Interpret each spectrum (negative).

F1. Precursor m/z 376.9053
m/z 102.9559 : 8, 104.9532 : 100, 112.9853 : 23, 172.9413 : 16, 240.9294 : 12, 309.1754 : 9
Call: Likely inorganic or metal-containing ion. The spectrum may be mixed. RT = 1183 s Energy setting: 25.

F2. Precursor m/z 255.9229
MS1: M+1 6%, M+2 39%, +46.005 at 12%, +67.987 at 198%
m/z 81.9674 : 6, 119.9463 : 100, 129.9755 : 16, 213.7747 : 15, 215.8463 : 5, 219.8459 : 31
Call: Likely inorganic or metal-containing ion. RT = 1212 s Energy setting: 25.

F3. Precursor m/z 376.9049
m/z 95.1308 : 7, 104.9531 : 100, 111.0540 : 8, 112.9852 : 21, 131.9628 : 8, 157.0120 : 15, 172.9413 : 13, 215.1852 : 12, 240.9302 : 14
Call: Likely inorganic or metal-containing ion. The spectrum may be mixed. RT = 1224 s Energy setting: 25.

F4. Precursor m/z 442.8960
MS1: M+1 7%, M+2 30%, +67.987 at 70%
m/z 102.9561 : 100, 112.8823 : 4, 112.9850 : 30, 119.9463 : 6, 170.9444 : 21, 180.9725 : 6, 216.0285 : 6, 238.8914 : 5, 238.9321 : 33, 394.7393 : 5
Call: Likely inorganic or metal-containing ion. RT = 1231 s Energy setting: 25.

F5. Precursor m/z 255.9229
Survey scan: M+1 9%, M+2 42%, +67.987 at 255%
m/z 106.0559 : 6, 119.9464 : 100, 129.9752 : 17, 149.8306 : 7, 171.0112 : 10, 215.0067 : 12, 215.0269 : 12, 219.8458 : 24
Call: Likely inorganic or metal-containing ion. RT = 1235 s Energy setting: 25.

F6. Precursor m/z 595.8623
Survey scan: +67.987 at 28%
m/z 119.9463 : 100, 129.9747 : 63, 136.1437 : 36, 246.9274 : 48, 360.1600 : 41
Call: Likely inorganic or metal-containing ion. RT = 1247 s Energy setting: 25.

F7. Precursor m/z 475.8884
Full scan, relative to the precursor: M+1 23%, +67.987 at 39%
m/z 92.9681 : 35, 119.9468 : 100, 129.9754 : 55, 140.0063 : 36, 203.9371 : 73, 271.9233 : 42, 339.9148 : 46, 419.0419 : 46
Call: Likely inorganic or metal-containing ion. RT = 1259 s Energy setting: 25.

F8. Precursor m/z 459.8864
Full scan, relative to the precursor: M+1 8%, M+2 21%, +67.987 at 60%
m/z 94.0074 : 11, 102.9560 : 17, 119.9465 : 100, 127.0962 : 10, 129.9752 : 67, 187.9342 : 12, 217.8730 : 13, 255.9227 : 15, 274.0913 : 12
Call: Likely inorganic or metal-containing ion. RT = 1261 s Energy setting: 25.

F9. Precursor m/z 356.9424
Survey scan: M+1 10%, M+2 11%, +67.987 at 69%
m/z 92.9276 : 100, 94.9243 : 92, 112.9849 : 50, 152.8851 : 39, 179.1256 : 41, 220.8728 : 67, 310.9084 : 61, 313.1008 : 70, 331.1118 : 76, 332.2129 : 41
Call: Likely inorganic or metal-containing ion. RT = 1270 s Energy setting: 25.

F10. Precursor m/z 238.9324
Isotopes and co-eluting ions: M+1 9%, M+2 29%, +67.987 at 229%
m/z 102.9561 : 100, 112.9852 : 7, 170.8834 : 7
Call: Likely inorganic or metal-containing ion. RT = 1291 s Energy setting: 25.

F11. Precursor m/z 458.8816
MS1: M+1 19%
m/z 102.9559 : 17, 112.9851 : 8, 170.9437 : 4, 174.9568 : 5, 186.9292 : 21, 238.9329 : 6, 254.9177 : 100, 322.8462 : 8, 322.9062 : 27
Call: Likely inorganic or metal-containing ion. RT = 1294 s Energy setting: 25.

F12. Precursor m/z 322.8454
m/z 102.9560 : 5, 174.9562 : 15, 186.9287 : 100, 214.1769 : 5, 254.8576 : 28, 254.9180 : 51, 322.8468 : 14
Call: Likely inorganic or metal-containing ion. The spectrum may be mixed. RT = 1313 s Energy setting: 25.

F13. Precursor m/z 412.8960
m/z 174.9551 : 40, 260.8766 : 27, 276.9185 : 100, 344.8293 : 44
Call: Likely inorganic or metal-containing ion. RT = 1321 s Energy setting: 25.

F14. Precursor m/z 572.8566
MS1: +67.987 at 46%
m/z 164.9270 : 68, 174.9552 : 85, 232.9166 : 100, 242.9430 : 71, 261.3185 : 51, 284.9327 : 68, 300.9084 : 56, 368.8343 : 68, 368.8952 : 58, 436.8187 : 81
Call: Likely inorganic or metal-containing ion. RT = 1329 s Energy setting: 25.

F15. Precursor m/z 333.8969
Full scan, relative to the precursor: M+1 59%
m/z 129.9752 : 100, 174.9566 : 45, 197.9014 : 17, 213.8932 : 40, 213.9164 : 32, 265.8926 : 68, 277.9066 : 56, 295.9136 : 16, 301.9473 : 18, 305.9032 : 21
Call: Likely inorganic or metal-containing ion. RT = 1329 s Energy setting: 25.

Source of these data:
Sample origin: Homo sapiens
Acquired on: ABI Sciex 6600 TripleTOF
Preparation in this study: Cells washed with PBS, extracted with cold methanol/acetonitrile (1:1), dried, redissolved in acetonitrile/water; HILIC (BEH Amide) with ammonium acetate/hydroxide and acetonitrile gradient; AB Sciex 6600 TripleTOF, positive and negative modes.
Study design: Untargeted metabolomics of wild-type and circLARP2-deficient (CRISPR knockout) PLC hepatocellular carcinoma cells. The study asks how loss of this circular RNA changes cellular metabolism and lipid content.
Strain: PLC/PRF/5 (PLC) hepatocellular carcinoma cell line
Genotype: circLARP2 knockout
Material: Cultured cells
This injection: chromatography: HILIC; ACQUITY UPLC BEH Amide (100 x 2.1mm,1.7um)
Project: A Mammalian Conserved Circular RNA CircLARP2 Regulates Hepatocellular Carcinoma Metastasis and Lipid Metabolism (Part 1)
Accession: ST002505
